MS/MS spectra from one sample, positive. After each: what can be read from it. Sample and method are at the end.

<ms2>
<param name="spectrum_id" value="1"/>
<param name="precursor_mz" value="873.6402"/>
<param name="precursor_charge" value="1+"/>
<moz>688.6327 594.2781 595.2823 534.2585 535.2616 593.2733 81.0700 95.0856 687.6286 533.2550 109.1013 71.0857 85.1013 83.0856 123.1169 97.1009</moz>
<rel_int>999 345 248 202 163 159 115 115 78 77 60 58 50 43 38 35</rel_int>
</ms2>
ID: Tentative composition C48H91NO10P+. The selected precursor is its M+1 isotope peak. RT 6.9 min. Collision energy 30.

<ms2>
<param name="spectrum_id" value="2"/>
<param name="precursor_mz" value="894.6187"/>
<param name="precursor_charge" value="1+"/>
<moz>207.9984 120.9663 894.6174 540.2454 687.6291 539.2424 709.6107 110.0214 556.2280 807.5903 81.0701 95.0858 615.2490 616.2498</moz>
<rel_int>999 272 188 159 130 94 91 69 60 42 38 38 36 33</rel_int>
<annotation>"C3H8NNaO6P+" "" "C48H90NNaO10P+ precursor" "C25H42NaO9P+•" "" "" "" "C3H5NNaO2+" "C24H40NNaO10P+" "" "" "" "" ""</annotation>
</ms2>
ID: Ion C48H90NNaO10P+, likely [M+Na]+ of C48H90NO10P; structure open. Estimated probability 0.82. RT 6.9 min. Collision energy 30.

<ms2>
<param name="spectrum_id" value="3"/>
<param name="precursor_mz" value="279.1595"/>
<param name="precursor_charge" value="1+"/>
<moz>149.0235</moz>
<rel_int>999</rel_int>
<annotation>"C8H5O3+"</annotation>
</ms2>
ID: [M+H]+ of C16H22O4; a weak lead is Dibutyl phthalate, CCCCOC(=O)c1ccccc1C(=O)OCCCC or something close to it. Likely class: Benzene and substituted derivatives. Estimated probability 0.64. RT 6.9 min. Collision energy 30.
Candidates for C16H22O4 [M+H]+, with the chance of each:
Dibutyl phthalate, CCCCOC(=O)c1ccccc1C(=O)OCCCC: 0.48
Diisobutyl phthalate, CC(C)COC(=O)c1ccccc1C(=O)OCC(C)C: 0.07
Octyl hydrogen phthalate, CCCCCCCCOC(=O)c1ccccc1C(=O)O: 0.05
MEHP, CCCCC(CC)COC(=O)c1ccccc1C(=O)O: 0.04
none of these: 0.36

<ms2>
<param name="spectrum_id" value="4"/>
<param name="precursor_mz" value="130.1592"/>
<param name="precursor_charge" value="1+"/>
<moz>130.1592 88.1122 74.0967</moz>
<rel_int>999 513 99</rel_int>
<annotation>"C8H20N+ precursor" "C5H14N+" "C4H12N+"</annotation>
</ms2>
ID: Composition C8H20N+; not identified further. Likely class: Organonitrogen compounds. Estimated probability 1.00. RT 6.9 min. Collision energy 30.

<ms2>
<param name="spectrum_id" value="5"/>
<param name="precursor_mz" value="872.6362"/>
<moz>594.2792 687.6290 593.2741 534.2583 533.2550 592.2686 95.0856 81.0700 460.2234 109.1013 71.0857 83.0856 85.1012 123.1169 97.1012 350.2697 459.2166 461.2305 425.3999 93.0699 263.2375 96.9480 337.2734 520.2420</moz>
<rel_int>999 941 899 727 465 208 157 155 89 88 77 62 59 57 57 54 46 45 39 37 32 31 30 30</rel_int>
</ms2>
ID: Tentative composition C48H91NO10P+. The spectrum may be mixed. RT 6.9 min. Collision energy 30.

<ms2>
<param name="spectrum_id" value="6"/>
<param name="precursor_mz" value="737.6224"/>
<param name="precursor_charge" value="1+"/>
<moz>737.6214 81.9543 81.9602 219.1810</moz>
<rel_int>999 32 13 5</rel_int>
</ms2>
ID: Tentative composition C50H82NaO2+. Another ion of the same compound would help confirm this. RT 6.9 min. Collision energy 30.

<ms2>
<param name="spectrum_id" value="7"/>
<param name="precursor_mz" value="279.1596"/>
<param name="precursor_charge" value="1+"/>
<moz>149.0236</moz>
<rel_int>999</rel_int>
<annotation>"C8H5O3+"</annotation>
</ms2>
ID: [M+H]+ of C16H22O4; a weak lead is Dibutyl phthalate, CCCCOC(=O)c1ccccc1C(=O)OCCCC or something close to it. Estimated probability 0.61. RT 6.9 min. Collision energy 30.
Candidates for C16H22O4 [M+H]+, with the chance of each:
Dibutyl phthalate, CCCCOC(=O)c1ccccc1C(=O)OCCCC: 0.47
Diisobutyl phthalate, CC(C)COC(=O)c1ccccc1C(=O)OCC(C)C: 0.06
Octyl hydrogen phthalate, CCCCCCCCOC(=O)c1ccccc1C(=O)O: 0.05
none of these: 0.42

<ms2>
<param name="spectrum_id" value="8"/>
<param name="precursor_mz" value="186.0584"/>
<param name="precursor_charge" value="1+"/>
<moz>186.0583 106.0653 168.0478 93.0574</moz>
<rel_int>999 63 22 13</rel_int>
<annotation>"C8H12NO2S+ precursor" "C7H8N+" "C8H10NOS+" "C6H7N+•"</annotation>
</ms2>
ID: Tentative composition C8H12NO2S+. The call may need more than this one scan. Estimated probability 0.81. RT 6.9 min. Collision energy 30.

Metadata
Organism or sample type: Arabidopsis thaliana
Mass spectrometer: Thermo Q Exactive HF hybrid Orbitrap
Material: plant tissue
Method: lipidomics, CSH C18, positive mode
Dataset: Arabidopsis Nit1 knockout metabolomics
Accession: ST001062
